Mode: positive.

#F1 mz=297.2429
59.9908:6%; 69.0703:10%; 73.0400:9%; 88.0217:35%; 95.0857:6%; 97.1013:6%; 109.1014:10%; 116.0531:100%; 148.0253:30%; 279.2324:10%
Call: Composition C18H33O3+; not identified further. This scan alone may not settle the call. Some main peaks are unassigned, so the spectrum may be mixed. Elutes at 5.4 min.

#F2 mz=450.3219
89.0597:52%; 90.9767:22%; 145.1226:28% (C8H17O2+); 155.0704:47% (C8H11O3+); 163.1334:38% (C8H19O3+); 309.2586:42% (C23H33+); 315.1914:47%; 317.1963:30%; 355.2632:100% (C24H35O2+ loss of C2H9NO3); 356.2671:26%
Call: Ion C26H44NO5+, likely [M+NH4]+ of C26H40O5; structure open. Likely class: Steroids and steroid derivatives. Elutes at 5.5 min.
Chance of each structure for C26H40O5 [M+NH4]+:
  CC(=O)OC1CCC2(C)C(CCC3C2CC(=O)C2(C)C(C(C)CCC(=O)O)CCC32)C1, p=38%
  CC(=O)OC1CCC2(C)C(CC(=O)C3C2CCC2(C)C(C(C)CCC(=O)O)CCC32)C1, p=4%
  CC(=O)OC1CC2CCC3C(CCC4(C)C(C(C)CCC(=O)O)CCC34)C2(C)CC1=O, p=3%
  something else, p=55%

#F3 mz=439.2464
55.0548:9% (C4H7+); 90.9767:37%; 152.9950:16% (C3H6O5P+); 158.0927:6%; 158.9643:11%; 162.9792:12% (C4H4O5P+); 180.9900:100% (C4H6O6P+); 235.0363:13% (C8H12O6P+); 237.0528:7% (C8H14O6P+); 311.1257:8% (C12H24O7P+)
Call: Ion C20H40O8P+, likely [M+H]+ of C20H39O8P; structure open. Elutes at 5.2 min.
Chance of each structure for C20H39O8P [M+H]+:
  CCCCOC(=O)C(CC(=O)OCCCCO)P(=O)(OCCCC)OCCCC (in silico), p=13%
  CCCCOC(=O)CC(C(=O)OCCCC)P(=O)(OCCCC)OCCC(C)O (in silico), p=3%
  something else, p=84%

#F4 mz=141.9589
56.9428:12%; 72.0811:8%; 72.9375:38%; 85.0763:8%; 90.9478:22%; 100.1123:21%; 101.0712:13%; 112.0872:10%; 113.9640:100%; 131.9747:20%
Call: Reads as inorganic or metal-containing ion. Elutes at 5.2 min.

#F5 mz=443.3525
69.0703:11% (C5H9+); 81.0701:15% (C6H9+); 95.0855:14% (C7H11+); 109.1014:12% (C8H13+); 123.1171:8% (C9H15+); 149.0962:16% (C10H13O+); 165.0913:100% (C10H13O2+); 166.0947:11%; 205.1228:9% (C13H17O2+); 317.2066:12%
Call: Ion C29H47O3+, likely [M+H]+ of C29H46O3; structure open. Elutes at 5.5 min.
Chance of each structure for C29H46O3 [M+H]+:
  CC(C)=CCCC(C)=CCCC(C)=CCCC(C)(O)CCc1c(C)c(O)c(C)c(C)c1O, p=17%
  CC(C)=CCCC(C)=CCCC(C)=CCCC(C)(O)CCc1c(C)c(C)c(O)c(O)c1C, p=5%
  something else, p=78%

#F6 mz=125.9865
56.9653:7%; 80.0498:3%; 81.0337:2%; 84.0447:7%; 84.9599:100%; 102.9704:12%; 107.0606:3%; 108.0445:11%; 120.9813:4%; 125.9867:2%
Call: Reads as calcium adduct ion (CaC3H4NO2+). Elutes at 5.2 min.

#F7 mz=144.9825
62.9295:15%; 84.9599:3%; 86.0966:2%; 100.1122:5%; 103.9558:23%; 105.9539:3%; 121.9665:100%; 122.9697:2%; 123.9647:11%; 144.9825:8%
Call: Reads as inorganic or metal-containing ion. Elutes at 5.2 min.

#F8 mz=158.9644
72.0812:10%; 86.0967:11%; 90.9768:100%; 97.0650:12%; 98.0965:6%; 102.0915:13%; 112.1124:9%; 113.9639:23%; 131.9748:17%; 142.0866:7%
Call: Reads as inorganic or metal-containing ion. This scan alone may not settle the call. Elutes at 5.3 min.

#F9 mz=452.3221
89.0598:100% (C4H9O2+); 107.0705:20% (C4H11O3+); 111.0443:15% (C6H7O2+); 145.1226:74% (C8H17O2+); 155.0705:84% (C8H11O3+); 157.0861:15% (C8H13O3+); 163.1330:91% (C8H19O3+); 217.1073:33% (C10H17O5+); 255.1593:20%; 317.1952:45%
Call: [M+NH4]+ of C22H42O8, probably Bis[2-(2-butoxyethoxy)ethyl] hexandioate, CCCCOCCOCCOC(=O)CCCCC(=O)OCCOCCOCCCC. Elutes at 5.5 min.
Chance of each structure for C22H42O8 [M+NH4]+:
  Bis[2-(2-butoxyethoxy)ethyl] hexandioate, CCCCOCCOCCOC(=O)CCCCC(=O)OCCOCCOCCCC, p=70%
  bis[2-(2-butoxyethoxy)ethyl] 2-propylpropanedioate, CCCCOCCOCCOC(=O)C(CCC)C(=O)OCCOCCOCCCC, p=3%
  something else, p=27%

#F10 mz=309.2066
69.0703:19% (C5H9+); 71.0859:15% (C5H11+); 83.0858:14% (C6H11+); 90.9767:13%; 97.1013:13% (C7H13+); 112.0759:40%; 151.0968:16% (C6H15O4+); 193.1230:100% (C12H17O2+); 194.1261:11%; 268.3011:14%
Call: Ion C18H29O4+, likely [M+H]+ of C18H28O4; structure open. Elutes at 5.3 min.

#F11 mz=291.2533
57.0704:29% (C4H9+); 71.0859:35% (C5H11+); 85.1014:25% (C6H13+); 89.0598:100%; 90.9768:11%; 91.8921:8%; 95.0856:7% (C7H11+); 133.0863:21%; 151.0968:21% (C6H15O4+); 232.9354:7%
Call: Likely 2-[2-(2-decoxyethoxy)ethoxy]ethanol, CCCCCCCCCCOCCOCCOCCO or a close isomer (C16H34O4, [M+H]+). Likely class: Organooxygen compounds. Elutes at 5.4 min.
Chance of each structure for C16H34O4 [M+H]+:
  2-[2-(2-decoxyethoxy)ethoxy]ethanol, CCCCCCCCCCOCCOCCOCCO, p=72%
  something else, p=28%

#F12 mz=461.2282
91.8914:18%; 119.0860:65% (C9H11+); 135.0808:16% (C9H11O+); 149.0965:14% (C10H13O+); 165.0915:67% (C10H13O2+); 175.0137:17% (C4H9NaO4P+); 179.0680:18% (C8H12NaO3+); 259.0350:20% (C8H13NaO6P+); 315.0970:29% (C12H21NaO6P+); 461.2278:100% (precursor)
Call: Tentative composition C20H39NaO8P+. Elutes at 5.2 min.

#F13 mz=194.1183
58.0657:16% (C3H8N+); 73.0288:5% (C3H5O2+); 89.0599:31%; 130.0172:12%; 133.0863:7%; 135.0444:47% (C8H7O2+ loss of C3H9N); 135.1172:26% (C10H15+ loss of CHNO2); 136.1207:5%; 149.0600:5% (C9H9O2+ loss of C2H7N); 194.1182:100% (precursor)
Call: Tentative composition C11H16NO2+. Elutes at 5.3 min.
Chance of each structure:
  (3-carboxyphenyl)methyl-trimethylazanium, C[N+](C)(C)Cc1cccc(C(=O)O)c1 as [M]+, p=30%
  (4-carboxyphenyl)methyl-trimethylazanium, C[N+](C)(C)Cc1ccc(C(=O)O)cc1 as [M]+, p=17%
  1,3-Benzodioxolylbutanamine, CCC(N)Cc1ccc2c(c1)OCO2 as [M+H]+, p=7%
  something else, p=46%

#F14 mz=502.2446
91.8923:11%; 99.0807:10% (C6H11O+); 147.0446:10% (C9H7O2+); 149.0602:18% (C9H9O2+); 159.0443:100% (C10H7O2+); 160.0480:9%; 257.1183:22% (C16H17O3+); 268.9802:7%; 275.1281:55% (C16H19O4+); 276.1320:9%
Call: Ion C27H36NO8+, likely [M+NH4]+ of C27H32O8; structure open. This scan alone may not settle the call. Elutes at 5.1 min.
Chance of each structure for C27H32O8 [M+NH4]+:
  O=C(CCCCCCCC(=O)OCCOC(=O)c1ccccc1)OCCOC(=O)c1ccccc1 (in silico), p=14%
  something else, p=86%

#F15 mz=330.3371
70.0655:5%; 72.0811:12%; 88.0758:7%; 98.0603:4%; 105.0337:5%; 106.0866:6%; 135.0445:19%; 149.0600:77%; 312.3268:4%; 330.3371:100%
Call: Ion C20H44NO2+, likely [M+NH4]+ of C20H40O2; structure open. Elutes at 5.3 min.

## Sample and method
Species: Homo sapiens
MS platform: Q Exactive
Study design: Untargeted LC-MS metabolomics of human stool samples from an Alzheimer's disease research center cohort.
Sample: material: stool
Data set: U19 Stanford ADRC Samples
MassIVE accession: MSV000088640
